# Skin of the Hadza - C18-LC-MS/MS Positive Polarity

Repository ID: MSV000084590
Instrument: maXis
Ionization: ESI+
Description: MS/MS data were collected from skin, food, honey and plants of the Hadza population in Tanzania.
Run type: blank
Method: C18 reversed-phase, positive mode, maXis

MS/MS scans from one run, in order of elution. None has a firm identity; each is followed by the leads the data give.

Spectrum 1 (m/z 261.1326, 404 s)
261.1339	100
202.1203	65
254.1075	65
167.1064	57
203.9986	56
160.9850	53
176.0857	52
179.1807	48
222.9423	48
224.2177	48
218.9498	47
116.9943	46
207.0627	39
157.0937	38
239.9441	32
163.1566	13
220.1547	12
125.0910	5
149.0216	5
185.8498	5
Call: Precursor loses H3PO4 to 163.1566. By mass alone: 163.1566 C6H19N4O+. No confident formula. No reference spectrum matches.

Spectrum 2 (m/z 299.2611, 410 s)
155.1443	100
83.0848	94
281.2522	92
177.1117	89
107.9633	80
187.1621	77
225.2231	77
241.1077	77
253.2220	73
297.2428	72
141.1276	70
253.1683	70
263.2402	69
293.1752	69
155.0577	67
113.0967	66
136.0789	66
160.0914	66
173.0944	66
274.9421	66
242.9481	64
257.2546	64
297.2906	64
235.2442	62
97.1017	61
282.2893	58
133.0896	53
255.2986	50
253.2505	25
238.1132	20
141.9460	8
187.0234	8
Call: Precursor loses H2O to 281.2522, 2 H2O to 263.2402, CH2O2 + H2O to 235.2442. By mass alone: 155.1443 C10H19O+, 97.1017 C7H13+, 83.0848 C6H11+. No confident formula. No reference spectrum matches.

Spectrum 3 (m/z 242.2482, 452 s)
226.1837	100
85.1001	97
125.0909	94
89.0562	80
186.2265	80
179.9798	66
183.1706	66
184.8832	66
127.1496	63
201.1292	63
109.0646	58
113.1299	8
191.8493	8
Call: By mass alone: 127.1496 C9H19+, 85.1001 C6H13+. No confident formula. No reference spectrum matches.

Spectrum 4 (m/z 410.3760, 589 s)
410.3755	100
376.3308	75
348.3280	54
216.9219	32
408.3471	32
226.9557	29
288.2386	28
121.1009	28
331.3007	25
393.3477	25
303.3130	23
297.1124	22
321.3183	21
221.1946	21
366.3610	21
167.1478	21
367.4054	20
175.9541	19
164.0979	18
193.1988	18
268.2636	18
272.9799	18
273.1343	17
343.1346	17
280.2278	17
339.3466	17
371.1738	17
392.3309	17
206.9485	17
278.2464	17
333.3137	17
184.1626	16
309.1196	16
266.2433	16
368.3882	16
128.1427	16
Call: Precursor loses NH3 to 393.3477. By mass alone: 128.1427 C8H18N+. No confident formula. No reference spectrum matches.
